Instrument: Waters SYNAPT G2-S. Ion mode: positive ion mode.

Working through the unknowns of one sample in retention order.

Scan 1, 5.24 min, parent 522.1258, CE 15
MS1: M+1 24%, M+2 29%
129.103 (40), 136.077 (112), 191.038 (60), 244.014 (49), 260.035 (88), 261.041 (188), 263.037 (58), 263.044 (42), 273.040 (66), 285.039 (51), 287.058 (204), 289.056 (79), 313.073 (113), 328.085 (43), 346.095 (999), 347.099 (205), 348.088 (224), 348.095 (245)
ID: Losses from the precursor: C6H8O6 to 346.095. Small ions: 136.077 C8H10NO+. Candidate ion formulas, none certain: C23H24NO13+ (94% of fragment height); C15H30N3O13P2+ (100% of fragment height). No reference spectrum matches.

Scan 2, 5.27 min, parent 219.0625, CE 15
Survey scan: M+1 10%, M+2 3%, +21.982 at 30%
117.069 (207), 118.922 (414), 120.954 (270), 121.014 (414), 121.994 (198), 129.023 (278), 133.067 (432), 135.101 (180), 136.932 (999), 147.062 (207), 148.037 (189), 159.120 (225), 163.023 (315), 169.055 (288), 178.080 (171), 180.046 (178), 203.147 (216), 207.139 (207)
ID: Tentative composition C10H12NaO4+. Another ion of the same compound would help confirm this. Some main peaks are unassigned, so the spectrum may be mixed.

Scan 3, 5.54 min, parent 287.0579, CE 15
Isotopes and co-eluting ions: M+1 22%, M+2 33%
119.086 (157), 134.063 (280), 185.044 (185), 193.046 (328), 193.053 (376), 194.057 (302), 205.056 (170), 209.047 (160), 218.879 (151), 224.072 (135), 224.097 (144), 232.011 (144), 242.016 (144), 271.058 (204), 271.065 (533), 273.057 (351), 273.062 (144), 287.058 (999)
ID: Small ions: 119.086 C9H11+. No confident formula. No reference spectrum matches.

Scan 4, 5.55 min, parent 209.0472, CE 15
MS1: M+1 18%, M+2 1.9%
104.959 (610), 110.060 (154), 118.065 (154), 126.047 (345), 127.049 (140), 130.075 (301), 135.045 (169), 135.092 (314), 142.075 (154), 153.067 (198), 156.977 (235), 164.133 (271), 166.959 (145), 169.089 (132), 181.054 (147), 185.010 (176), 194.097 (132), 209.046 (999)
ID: Small ions: 118.065 C8H8N+. No confident formula. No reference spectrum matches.

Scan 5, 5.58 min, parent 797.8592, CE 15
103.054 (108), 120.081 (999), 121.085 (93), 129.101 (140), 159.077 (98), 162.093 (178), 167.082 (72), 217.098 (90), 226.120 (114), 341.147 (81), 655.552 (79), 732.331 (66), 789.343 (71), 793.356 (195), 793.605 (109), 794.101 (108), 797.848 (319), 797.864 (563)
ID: Small ions: 120.081 C8H10N+, 103.054 C8H7+. No confident formula. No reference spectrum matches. The spectrum may be mixed.

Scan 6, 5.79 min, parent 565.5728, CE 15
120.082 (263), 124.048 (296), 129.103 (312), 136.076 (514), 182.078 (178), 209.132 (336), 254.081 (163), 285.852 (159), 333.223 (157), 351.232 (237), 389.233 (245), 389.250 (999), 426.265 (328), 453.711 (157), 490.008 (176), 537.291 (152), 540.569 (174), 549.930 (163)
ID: Small ions: 120.082 C8H10N+. No confident formula. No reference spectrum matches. The spectrum may be mixed.

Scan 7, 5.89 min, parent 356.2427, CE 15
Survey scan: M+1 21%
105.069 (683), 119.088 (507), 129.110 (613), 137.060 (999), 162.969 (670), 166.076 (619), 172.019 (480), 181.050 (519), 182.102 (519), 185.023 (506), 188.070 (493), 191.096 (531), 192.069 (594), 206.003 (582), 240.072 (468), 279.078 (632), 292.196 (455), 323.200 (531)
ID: Tentative composition C19H34NO5+. A better scan would help confirm this. Some main peaks are unassigned, so the spectrum may be mixed.

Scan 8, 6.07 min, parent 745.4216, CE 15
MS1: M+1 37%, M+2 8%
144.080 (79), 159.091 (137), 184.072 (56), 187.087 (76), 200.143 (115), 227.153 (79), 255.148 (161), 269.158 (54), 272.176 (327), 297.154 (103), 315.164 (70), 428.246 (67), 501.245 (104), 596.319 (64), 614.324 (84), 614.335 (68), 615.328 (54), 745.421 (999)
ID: No confident formula. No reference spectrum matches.
